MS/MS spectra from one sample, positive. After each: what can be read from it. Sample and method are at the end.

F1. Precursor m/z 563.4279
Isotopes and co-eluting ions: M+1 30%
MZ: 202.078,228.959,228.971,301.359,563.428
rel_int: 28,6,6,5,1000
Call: Ion formula C32H60NaO6+; adduct and structure open. Another ion of the same compound would help confirm this. Observed at 1104 s. Collision energy 23.

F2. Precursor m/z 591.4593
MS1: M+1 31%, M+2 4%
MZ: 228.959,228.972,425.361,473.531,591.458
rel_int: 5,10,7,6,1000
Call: Tentative composition C34H64NaO6+. This scan alone may not settle the call. Observed at 1105 s. Collision energy 23.

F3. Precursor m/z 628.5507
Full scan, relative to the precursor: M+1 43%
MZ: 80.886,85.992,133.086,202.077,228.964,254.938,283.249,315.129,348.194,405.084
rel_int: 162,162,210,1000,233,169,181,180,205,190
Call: Tentative composition C37H74NO6+. Observed at 1105 s. Collision energy 23.

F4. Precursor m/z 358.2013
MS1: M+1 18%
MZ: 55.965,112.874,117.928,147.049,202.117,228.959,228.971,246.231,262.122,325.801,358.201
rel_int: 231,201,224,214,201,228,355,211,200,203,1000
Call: Tentative composition C21H28NO4+. This scan alone may not settle the call. Observed at 1107 s. Collision energy 23.

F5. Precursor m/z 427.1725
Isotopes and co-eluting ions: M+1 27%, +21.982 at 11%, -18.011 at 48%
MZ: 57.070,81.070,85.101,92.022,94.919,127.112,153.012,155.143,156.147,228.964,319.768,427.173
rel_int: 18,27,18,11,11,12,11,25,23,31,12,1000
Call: Tentative composition C22H28NaO7+. Another ion of the same compound would help confirm this. Observed at 1107 s. Collision energy 23.
Peaks:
- 57.070 C4H9+
- 81.070 C6H9+
- 85.101 C6H13+
- 127.112 C8H15O+
- 155.143 C10H19O+
- 427.173 C22H28NaO7+ (precursor)

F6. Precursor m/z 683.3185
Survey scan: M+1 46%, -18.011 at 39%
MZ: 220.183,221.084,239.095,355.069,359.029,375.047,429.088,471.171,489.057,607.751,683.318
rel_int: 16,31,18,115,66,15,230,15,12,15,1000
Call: Reads as siloxane background ion. Observed at 1107 s. Collision energy 23.

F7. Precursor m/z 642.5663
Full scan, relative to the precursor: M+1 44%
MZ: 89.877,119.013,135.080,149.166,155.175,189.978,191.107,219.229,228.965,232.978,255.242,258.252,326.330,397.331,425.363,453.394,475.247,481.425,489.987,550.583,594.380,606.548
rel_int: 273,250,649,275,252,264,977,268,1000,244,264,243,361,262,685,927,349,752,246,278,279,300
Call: Tentative composition C38H76NO6+. Observed at 1108 s. Collision energy 23.

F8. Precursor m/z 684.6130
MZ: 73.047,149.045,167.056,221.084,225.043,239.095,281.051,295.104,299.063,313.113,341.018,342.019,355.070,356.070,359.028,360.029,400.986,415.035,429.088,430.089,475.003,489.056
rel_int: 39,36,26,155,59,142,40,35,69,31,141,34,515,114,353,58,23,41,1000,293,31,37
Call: Reads as siloxane background ion. The spectrum may be mixed. Observed at 1109 s. Collision energy 23.

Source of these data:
Organism: Homo sapiens
Mass spectrometer: Thermo Orbitrap Exploris 240
Treatment: HCMV infection (TB40/E-GFP)
Strain: HFF-hTERT fibroblasts
Time: 24 hours post infection
Material: cultured fibroblast cells
Sample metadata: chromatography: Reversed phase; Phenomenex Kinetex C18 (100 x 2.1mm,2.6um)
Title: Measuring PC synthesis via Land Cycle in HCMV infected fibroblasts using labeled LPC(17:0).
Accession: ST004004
